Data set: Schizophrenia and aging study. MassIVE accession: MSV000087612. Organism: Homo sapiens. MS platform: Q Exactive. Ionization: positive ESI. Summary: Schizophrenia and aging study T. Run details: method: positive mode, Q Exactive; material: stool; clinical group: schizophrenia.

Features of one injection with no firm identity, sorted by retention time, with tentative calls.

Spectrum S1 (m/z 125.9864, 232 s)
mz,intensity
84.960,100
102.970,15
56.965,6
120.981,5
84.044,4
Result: Likely calcium adduct ion: CaC3H4NO2+. Confidence 0.65.

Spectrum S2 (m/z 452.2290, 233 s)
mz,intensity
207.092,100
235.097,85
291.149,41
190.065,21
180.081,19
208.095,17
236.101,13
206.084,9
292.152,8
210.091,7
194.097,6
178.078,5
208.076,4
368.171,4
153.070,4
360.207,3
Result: Ion C24H30N5O4+, likely [M+H]+ of C24H29N5O4; structure open. Confidence 1.00.
Chance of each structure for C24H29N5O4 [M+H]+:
- Valeryl-4-hydroxyvalsartan, CC(O)CCC(=O)N(Cc1ccc(-c2ccccc2-c2nn[nH]n2)cc1)C(C(=O)O)C(C)C 30%
- CCCCC(=O)N(Cc1ccc(-c2ccccc2-c2nn[nH]n2)cc1)C(C(=O)O)C(C)CO 9%
- not listed 61%

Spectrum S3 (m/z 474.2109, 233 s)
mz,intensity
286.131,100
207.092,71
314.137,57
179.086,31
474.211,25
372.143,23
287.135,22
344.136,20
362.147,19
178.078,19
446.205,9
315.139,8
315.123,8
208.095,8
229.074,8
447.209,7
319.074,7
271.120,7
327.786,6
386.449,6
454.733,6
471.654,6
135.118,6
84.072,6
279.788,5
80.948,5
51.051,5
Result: [M+Na]+ of C24H29N5O4, probably Valeryl-4-hydroxyvalsartan, CC(O)CCC(=O)N(Cc1ccc(-c2ccccc2-c2nn[nH]n2)cc1)C(C(=O)O)C(C)C. Class: Carboxylic acids and derivatives. Confidence 0.71.
Chance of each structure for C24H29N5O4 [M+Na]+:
- Valeryl-4-hydroxyvalsartan, CC(O)CCC(=O)N(Cc1ccc(-c2ccccc2-c2nn[nH]n2)cc1)C(C(=O)O)C(C)C 71%
- not listed 29%

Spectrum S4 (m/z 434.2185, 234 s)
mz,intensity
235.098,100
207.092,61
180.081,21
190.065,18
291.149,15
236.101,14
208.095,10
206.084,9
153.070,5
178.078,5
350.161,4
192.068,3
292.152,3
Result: Composition C24H28N5O3+; not identified further. Confidence 0.95.
Chance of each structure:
- Valeryl-4-hydroxyvalsartan, CC(O)CCC(=O)N(Cc1ccc(-c2ccccc2-c2nn[nH]n2)cc1)C(C(=O)O)C(C)C as [M+H-H2O]+ 30%
- C=CCCC(=O)N(Cc1ccc(-c2ccccc2-c2nn[nH]n2)cc1)C(C(=O)O)C(C)C as [M+H]+ 27%
- not listed 43%

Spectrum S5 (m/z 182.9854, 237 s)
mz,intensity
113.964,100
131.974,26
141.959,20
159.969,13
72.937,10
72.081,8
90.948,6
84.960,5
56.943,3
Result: Reads as inorganic or metal-containing ion. Confidence 0.80.

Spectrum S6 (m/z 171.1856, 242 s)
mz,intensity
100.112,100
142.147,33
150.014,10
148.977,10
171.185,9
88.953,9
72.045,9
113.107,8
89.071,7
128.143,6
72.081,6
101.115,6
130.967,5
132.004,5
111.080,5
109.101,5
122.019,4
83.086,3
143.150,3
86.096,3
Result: Ion C10H23N2+, likely [M+H]+ of C10H22N2; structure open. Confidence 0.87.
Chance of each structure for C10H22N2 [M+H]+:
- N,N,N',N'-tetraethylethene-1,2-diamine, CCN(C=CN(CC)CC)CC 17%
- not listed 83%

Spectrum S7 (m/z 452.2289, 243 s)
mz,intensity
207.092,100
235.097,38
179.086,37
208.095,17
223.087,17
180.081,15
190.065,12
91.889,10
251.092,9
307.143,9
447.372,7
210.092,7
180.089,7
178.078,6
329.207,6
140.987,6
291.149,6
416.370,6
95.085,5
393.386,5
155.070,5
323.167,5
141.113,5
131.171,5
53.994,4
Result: [M+H]+ of C24H29N5O4, probably Valeryl-4-hydroxyvalsartan, CC(O)CCC(=O)N(Cc1ccc(-c2ccccc2-c2nn[nH]n2)cc1)C(C(=O)O)C(C)C. Confidence 0.86.
Chance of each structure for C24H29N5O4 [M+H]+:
- Valeryl-4-hydroxyvalsartan, CC(O)CCC(=O)N(Cc1ccc(-c2ccccc2-c2nn[nH]n2)cc1)C(C(=O)O)C(C)C 86%
- not listed 14%

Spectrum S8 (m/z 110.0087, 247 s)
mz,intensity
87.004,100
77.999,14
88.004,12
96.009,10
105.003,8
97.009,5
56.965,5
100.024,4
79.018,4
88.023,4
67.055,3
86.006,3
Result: Likely magnesium adduct ion: MgC3H4NO2+. Confidence 0.94.

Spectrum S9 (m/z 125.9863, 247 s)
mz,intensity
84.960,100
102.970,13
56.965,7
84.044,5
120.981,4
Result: Likely calcium adduct ion: CaC3H4NO2+. Confidence 0.65.

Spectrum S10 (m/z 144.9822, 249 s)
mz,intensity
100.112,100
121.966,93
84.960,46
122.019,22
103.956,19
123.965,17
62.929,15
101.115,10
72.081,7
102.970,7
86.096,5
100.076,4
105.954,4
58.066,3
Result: Reads as inorganic or metal-containing ion. Confidence 0.80.

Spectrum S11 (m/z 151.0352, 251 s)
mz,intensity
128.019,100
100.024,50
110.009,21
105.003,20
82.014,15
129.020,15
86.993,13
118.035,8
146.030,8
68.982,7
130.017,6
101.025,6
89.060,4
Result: Likely magnesium adduct ion: MgC5H7N2O2+. Confidence 0.79.

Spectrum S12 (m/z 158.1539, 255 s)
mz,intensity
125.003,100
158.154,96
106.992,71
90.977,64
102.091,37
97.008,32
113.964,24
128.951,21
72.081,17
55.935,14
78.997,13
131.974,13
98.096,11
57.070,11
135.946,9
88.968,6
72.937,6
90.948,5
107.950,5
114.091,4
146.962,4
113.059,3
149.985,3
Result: Neutral losses: C4H8 to 102.091. Fragments: 102.091 C5H12NO+, 72.081 C4H10N+. Composition C9H20NO+; not identified further. Some main peaks are unassigned, so the spectrum may be mixed.

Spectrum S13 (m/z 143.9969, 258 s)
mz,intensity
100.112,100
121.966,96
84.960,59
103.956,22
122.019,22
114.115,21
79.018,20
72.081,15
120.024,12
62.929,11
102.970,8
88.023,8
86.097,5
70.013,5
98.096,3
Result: By mass alone: 79.018 C5H3O+.

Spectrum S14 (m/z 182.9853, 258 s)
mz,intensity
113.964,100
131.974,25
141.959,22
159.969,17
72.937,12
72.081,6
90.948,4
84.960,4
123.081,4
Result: Reads as inorganic or metal-containing ion. Confidence 0.80.

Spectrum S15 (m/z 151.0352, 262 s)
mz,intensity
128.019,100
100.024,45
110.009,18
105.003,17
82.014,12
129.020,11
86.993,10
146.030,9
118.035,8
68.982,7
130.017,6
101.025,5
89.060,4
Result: Likely magnesium adduct ion: MgC5H7N2O2+. Confidence 0.79.

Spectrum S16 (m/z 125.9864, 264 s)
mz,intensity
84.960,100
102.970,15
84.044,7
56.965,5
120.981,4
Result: Likely calcium adduct ion: CaC3H4NO2+. Confidence 0.65.
